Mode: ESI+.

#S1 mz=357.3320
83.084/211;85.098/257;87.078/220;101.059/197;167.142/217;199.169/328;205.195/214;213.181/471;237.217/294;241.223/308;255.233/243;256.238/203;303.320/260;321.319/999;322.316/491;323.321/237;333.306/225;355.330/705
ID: Best ion formula, uncertain: C22H45O3+. A better scan would help confirm this. Much of the strong signal is not assigned to this ion. It comes off at 7.6 min.

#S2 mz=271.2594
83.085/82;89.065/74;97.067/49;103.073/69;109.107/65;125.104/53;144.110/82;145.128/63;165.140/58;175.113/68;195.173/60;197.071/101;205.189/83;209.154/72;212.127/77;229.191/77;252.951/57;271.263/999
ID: Unassigned. It comes off at 7.8 min.

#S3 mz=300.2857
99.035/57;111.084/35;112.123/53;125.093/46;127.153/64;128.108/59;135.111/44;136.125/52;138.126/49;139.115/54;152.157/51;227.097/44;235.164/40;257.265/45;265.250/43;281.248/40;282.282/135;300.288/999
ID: Best ion formula, uncertain: C18H38NO2+. A better scan would help confirm this. It comes off at 7.2 min.

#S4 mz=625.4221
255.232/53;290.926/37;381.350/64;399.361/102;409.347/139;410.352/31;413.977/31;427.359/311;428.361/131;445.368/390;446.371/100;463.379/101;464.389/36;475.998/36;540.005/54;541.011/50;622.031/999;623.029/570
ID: Precursor loses C6H10O5 to 463.379, C6H12O6 to 445.368. It comes off at 6.9 min.

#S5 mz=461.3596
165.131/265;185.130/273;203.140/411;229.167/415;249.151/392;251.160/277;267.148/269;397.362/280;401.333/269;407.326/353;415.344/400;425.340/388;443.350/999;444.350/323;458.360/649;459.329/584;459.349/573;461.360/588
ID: Best ion formula, uncertain: C29H49O4+. Much of the strong signal is not assigned to this ion. It comes off at 7.3 min.

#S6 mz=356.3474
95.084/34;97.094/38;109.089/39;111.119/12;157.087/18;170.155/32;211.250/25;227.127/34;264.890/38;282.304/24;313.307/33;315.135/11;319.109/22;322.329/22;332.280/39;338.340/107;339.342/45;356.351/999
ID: Best ion formula, uncertain: C22H46NO2+. A better scan would help confirm this. It comes off at 8.3 min.

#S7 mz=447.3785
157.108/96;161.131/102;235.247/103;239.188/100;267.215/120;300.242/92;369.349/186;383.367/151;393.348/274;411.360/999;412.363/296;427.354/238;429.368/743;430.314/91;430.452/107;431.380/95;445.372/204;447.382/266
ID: Best ion formula, uncertain: C29H51O3+. A better scan would help confirm this. It comes off at 8.2 min.

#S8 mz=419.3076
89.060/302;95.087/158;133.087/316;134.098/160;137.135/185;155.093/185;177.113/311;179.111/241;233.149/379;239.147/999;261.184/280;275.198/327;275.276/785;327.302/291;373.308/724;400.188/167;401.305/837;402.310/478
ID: Precursor loses CH2O2 to 373.308. Low-mass fragments fit 95.087 C7H11+, 89.060 C4H9O2+. It comes off at 6.9 min.

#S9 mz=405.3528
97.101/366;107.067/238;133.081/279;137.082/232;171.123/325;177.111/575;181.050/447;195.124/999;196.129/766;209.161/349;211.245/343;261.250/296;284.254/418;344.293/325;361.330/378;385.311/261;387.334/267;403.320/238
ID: Best ion formula, uncertain: C23H49O5+. It comes off at 7.6 min.

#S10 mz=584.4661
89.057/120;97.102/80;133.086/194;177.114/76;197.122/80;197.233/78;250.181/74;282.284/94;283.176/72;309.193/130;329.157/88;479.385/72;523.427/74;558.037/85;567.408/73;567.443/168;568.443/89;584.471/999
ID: Precursor loses NH3 to 567.443. Low-mass fragments fit 97.102 C7H13+. It comes off at 7.2 min.

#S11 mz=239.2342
81.055/130;81.071/489 [C6H9+ loss of C10H22O];83.088/255;85.102/341 [C6H13+ loss of C10H18O];93.072/111;95.087/999 [C7H11+ loss of C9H20O];96.073/125;97.098/158;99.117/210 [C7H15+ loss of C9H16O];109.101/399 [C8H13+ loss of C8H18O];111.117/138 [C8H15+ loss of C8H16O];123.115/386;125.130/115;151.159/138;164.115/138;221.223/173;222.235/140;239.236/411 [C16H31O+ (precursor)]
ID: C16H31O+; most likely C16H32O2 as [M+H-H2O]+. No structure assigned. Class: Fatty Acyls. A better scan would help confirm this. It comes off at 7.5 min.
Candidates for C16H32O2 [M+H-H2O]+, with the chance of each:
Palmitic acid, CCCCCCCCCCCCCCCC(=O)O, p=0.42
2,3-dimethyltetradecanoic acid, CCCCCCCCCCCC(C)C(C)C(=O)O, p=0.03
something else, p=0.55

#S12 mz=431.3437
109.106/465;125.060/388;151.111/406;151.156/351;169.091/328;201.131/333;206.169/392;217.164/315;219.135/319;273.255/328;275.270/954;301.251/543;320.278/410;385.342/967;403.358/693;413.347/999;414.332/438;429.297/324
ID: Precursor loses CH2O2 to 385.342. It comes off at 7.4 min.

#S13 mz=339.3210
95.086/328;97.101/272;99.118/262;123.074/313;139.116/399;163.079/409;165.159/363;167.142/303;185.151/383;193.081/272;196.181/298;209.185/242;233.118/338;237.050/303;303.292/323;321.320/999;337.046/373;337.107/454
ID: Best ion formula, uncertain: C22H43O2+. This spectrum alone may not be enough to confirm it. Much of the strong signal is not assigned to this ion. It comes off at 7.6 min.

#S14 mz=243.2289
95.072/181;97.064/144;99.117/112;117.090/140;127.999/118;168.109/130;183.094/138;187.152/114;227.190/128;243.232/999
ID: Best ion formula, uncertain: C15H31O2+. A better scan would help confirm this. It comes off at 7.2 min.

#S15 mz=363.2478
99.117/419 [C7H15+];149.022/999 [C8H5O3+];150.031/91;167.036/276 [C8H7O4+ loss of C14H28];221.014/82;244.082/105;247.136/244 [C15H19O3+ loss of C7H16O];248.133/105;265.141/410;266.148/100;331.879/65;335.885/55;343.244/84;345.296/82;361.206/84;361.243/53;361.334/76
ID: Best ion formula, uncertain: C22H35O4+. Class: Benzene and substituted derivatives. A better scan would help confirm this. It comes off at 7.8 min.
Candidates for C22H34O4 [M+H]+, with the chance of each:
Diheptyl phthalate, CCCCCCCOC(=O)c1ccccc1C(=O)OCCCCCCC, p=0.13
Diisoheptyl phthalate, CC(C)CCCCOC(=O)c1ccccc1C(=O)OCCCCC(C)C, p=0.06
something else, p=0.81

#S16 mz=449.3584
161.130/52;163.148/81 [C12H19+];173.130/67;175.150/54 [C13H19+];275.272/206 [C20H35+ loss of C8H14O4];276.279/54;301.274/49 [C18H37O3+ loss of C10H12O];367.335/73 [C27H43+ loss of CH6O4];385.334/49 [C23H45O4+ loss of C5H4];387.371/49;403.350/53;413.340/182 [C28H45O2+ loss of 2 H2O];414.345/70;431.251/79;431.289/57;431.352/999 [C28H47O3+ loss of H2O];432.350/184;446.341/50
ID: Best ion formula, uncertain: C28H49O4+. It comes off at 7.4 min.
Candidates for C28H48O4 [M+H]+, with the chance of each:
Typhasterol, CC(C)C(C)C(O)C(O)C(C)C1CCC2C3CC(=O)C4CC(O)CCC4(C)C3CCC12C, p=0.25
CC(C)CCCC(C)C1CCC2C(CC(=O)O)C(C3(C)CCC(O)CC3=O)CCC2(C)C1, p=0.11
CC(C)C(C)CCC(C)C1CCC2C3C(CCC12C)C1(C)CCC(O)CC1(O)C3C(=O)O, p=0.03
something else, p=0.61

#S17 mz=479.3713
133.089/133;155.067/81;157.097/83;169.089/112;189.096/85;197.220/116;245.159/81;269.237/123;283.169/83;285.293/87;286.190/82;425.345/189 [C29H45O2+ loss of 3 H2O];426.334/79;443.297/97;443.351/999 [C29H47O3+ loss of 2 H2O];444.355/297;461.363/815 [C29H49O4+ loss of H2O];462.361/156
ID: Best ion formula, uncertain: C29H51O5+. It comes off at 7.3 min.

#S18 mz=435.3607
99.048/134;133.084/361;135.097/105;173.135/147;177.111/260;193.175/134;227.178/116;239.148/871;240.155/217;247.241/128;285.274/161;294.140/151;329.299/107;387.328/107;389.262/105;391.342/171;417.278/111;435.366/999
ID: Best ion formula, uncertain: C24H51O6+. A better scan would help confirm this. It comes off at 7.3 min.

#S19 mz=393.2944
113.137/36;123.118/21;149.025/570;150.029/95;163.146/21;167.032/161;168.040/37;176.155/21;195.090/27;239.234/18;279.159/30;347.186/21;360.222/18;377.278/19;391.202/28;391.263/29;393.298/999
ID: Ion formula C22H42NaO4+; adduct and structure open. This ion alone may not settle the call. It comes off at 8.2 min.

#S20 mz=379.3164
83.084/58;97.102/44 [C7H13+];109.103/42 [C8H13+];141.170/42;149.135/53;163.150/72 [C12H19+];176.153/62;193.125/67;221.151/122;222.158/71;249.184/92 [C16H25O2+ loss of C8H18O];263.190/48;289.289/44 [C21H37+ loss of C3H6O3];301.280/58;325.286/61 [C24H37+ loss of 3 H2O];345.308/67;361.310/999 [C24H41O2+ loss of H2O];362.312/427
ID: Best ion formula, uncertain: C24H43O3+. It comes off at 7.5 min.

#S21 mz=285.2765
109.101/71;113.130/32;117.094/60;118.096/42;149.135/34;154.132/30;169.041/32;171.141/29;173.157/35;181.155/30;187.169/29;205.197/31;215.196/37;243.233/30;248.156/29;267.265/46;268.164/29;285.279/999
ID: Best ion formula, uncertain: C18H37O2+. It comes off at 8.1 min.

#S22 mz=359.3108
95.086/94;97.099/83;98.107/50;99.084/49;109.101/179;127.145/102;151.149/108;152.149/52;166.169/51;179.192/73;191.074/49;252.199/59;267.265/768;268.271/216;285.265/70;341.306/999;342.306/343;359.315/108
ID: Ion formula C21H43O4+; adduct and structure open. A better scan would help confirm this. Much of the strong signal is not assigned to this ion. It comes off at 7.7 min.

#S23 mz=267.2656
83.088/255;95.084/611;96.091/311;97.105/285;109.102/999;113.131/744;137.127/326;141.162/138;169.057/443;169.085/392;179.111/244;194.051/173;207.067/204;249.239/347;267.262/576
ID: Best ion formula, uncertain: C18H35O+. It comes off at 8.1 min.

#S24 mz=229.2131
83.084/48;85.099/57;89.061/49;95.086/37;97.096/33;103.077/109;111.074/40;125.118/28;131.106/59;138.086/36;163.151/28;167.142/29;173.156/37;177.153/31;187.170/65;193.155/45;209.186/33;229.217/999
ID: Best ion formula, uncertain: C14H29O2+. It comes off at 6.9 min.

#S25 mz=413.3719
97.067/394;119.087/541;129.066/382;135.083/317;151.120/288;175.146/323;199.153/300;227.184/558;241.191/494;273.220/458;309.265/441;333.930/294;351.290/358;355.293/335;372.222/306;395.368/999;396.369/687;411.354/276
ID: Best ion formula, uncertain: C29H49O+. A better scan would help confirm this. It comes off at 6.8 min.

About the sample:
Instrument: maXis
Preparation in this study: Mouse samples and SA113 culture extracts (EtOAc/CHCl3 or MeOH) analysed by LC-MS on a maXis qTOF instrument.
Study design: Mice with atopic dermatitis model samples grouped G1 to G4 were analysed by LC-MS, alongside cultures of Staphylococcus aureus SA113 extracted with different solvents. Blanks and a standard mix were run for quality control.
Strain: SA113
Run type: medium control
Extract: methanol
Data set: Staphylococcus aureus SA113 - Mice atopic dermatitis experiments
